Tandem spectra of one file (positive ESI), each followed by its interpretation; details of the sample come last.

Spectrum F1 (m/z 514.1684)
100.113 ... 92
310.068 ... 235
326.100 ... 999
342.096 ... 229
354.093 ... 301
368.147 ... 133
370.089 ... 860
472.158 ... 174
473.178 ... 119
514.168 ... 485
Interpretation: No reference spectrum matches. Tentative formulas, best first: C24H29NNaO10+ 0.50. Top candidate: [M+Na]+ of C24H29NO10. Assuming C24H29NNaO10+: peaks explained: 370.089 C17H17NNaO7+, 368.147 C19H23NNaO5+, 354.093 C17H17NNaO6+, 326.100 C16H17NNaO5+, 310.068 C15H13NNaO5+, 100.113 C6H14N+. Mass differences fit C2H2O to 472.158. Retention 7.5 min.

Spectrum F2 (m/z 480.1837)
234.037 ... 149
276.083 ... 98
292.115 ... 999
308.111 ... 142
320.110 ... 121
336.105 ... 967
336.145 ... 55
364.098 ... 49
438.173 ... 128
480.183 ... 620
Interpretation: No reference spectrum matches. Tentative formulas, best first: C21H31NNaO10+ 0.53; C27H30NO5S+ 0.45. Top candidate: [M+Na]+ of C21H31NO10. Assuming C21H31NNaO10+: peaks explained: 438.173 C19H29NNaO9+, 364.098 C15H19NNaO8+, 336.145 C17H22NO6+, 336.105 C14H19NNaO7+, 320.110 C14H19NNaO6+, 308.111 C13H19NNaO6+, 292.115 C13H19NNaO5+, 276.083 C12H15NNaO5+, 234.037 C9H9NNaO5+. Mass differences fit C2H2O to 438.173. Retention 7.6 min.

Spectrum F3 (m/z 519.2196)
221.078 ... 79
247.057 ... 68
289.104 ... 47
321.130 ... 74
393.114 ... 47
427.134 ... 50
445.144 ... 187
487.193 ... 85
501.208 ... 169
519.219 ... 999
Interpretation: Ion C25H36NaO10+, likely [M+Na]+ of C25H36O10; structure open. (p = 0.98). Retention 7.7 min.
Annotated peaks: 221.078: C10H14NaO4+; 247.057: C11H12NaO5+; 289.104: C14H18NaO5+; 321.130: C15H22NaO6+; 393.114: C17H22NaO9+; 487.193: C24H32NaO9+ (loss of CH4O); 501.208: C25H34NaO9+ (loss of H2O); 519.219: precursor

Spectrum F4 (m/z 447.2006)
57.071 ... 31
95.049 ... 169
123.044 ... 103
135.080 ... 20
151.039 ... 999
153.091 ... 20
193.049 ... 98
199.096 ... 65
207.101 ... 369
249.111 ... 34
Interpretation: Ion C24H31O8+, likely [M+H]+ of C24H30O8; structure open. (p = 0.73). Retention 8.1 min.
Annotated peaks: 95.049: C6H7O+; 123.044: C7H7O2+; 151.039: C8H7O3+; 193.049: C10H9O4+; 199.096: C10H15O4+; 207.101: C12H15O3+

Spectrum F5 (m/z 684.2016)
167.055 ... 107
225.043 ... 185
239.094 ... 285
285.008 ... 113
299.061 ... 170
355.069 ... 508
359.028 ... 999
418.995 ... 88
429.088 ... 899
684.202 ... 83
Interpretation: Likely siloxane background ion. (p = 0.95). Retention 8.3 min.

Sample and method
Sample origin: Olea europaea
MS platform: Orbitrap Fusion
This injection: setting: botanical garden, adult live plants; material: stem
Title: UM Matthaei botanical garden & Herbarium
Keywords: Plant peptides
